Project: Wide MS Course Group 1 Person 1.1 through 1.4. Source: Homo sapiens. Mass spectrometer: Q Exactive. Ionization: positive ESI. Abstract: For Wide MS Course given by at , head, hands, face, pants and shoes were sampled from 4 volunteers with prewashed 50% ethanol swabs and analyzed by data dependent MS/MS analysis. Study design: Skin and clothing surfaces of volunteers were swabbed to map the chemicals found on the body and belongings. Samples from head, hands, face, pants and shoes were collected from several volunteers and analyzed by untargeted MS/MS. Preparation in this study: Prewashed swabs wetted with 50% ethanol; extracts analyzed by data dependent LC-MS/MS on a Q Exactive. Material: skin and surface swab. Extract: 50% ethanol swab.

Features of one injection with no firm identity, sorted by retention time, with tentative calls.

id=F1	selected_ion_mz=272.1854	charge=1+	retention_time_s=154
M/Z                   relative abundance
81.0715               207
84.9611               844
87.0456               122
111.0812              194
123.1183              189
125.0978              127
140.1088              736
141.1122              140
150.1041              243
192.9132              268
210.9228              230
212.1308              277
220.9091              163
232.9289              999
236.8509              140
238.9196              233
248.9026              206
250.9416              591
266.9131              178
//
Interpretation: Ion formula probably C14H26NO4+. The call may need more than this one scan. Some main peaks are unassigned, so the spectrum may be mixed.

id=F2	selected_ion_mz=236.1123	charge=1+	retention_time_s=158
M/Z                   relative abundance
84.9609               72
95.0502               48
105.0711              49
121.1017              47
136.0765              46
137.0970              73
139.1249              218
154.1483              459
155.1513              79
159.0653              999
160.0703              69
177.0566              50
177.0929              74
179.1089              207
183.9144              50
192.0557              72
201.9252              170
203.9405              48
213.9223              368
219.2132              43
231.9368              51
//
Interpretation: Ion formula probably C9H18NO6+. The call may need more than this one scan.

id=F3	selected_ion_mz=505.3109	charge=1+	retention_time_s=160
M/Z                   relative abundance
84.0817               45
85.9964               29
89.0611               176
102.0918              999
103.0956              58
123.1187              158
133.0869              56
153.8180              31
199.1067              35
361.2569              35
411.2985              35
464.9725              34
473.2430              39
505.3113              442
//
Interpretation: Small ions: 133.0869 C6H13O3+, 102.0918 C5H12NO+.

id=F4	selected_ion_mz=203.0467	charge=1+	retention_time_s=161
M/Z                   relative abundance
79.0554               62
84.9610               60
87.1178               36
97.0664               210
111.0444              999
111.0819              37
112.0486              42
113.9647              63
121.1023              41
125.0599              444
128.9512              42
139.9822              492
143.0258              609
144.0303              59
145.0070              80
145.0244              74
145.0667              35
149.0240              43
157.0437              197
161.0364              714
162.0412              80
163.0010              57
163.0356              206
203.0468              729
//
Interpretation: Ion formula probably C9H12ClO3+.
Peak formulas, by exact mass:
- m/z 79.0554 C6H7+
- m/z 111.0444 C6H7O2+ (C3H5ClO lost)
- m/z 125.0599 C7H9O2+ (C2H3ClO lost)
- m/z 143.0258 C7H8ClO+ (C2H4O2 lost)
- m/z 161.0364 C7H10ClO2+ (C2H2O lost)
- m/z 203.0468 C9H12ClO3+ (precursor)

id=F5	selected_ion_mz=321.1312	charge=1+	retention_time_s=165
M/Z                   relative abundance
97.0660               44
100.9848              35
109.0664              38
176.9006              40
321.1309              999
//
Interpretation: Ion C15H22NaO6+, likely [M+Na]+ of C15H22O6; structure open. This ion alone may not settle the call.
Peak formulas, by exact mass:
- m/z 97.0660 C6H9O+
- m/z 100.9848 CH2NaO4+
- m/z 321.1309 C15H22NaO6+ (precursor)

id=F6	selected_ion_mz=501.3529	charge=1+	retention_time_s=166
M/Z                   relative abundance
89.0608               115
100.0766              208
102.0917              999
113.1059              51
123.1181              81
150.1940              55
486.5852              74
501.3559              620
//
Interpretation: Ranked ion formulas (unconfirmed): C26H49N2O7+ (52% of fragment height). Small ions: 102.0917 C5H12NO+, 100.0766 C5H10NO+.

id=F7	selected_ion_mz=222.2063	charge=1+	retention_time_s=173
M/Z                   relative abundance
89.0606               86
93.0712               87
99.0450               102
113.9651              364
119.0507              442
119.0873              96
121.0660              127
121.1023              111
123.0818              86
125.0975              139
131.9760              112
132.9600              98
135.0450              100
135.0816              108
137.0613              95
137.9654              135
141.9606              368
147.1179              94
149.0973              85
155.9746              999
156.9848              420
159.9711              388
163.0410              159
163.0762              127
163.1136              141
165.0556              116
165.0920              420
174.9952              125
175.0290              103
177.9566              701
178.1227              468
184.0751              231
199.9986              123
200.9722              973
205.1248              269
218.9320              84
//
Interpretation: Unknown.

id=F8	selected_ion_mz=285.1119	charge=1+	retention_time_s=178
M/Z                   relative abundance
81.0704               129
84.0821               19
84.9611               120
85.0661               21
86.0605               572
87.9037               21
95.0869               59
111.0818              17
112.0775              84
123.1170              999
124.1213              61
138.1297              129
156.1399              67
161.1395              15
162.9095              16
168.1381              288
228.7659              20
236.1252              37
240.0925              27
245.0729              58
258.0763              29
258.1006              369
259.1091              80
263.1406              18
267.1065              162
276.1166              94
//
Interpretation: Losses from the precursor: HCN to 258.1006. Small ions: 86.0605 C4H8NO+, 81.0704 C6H9+.
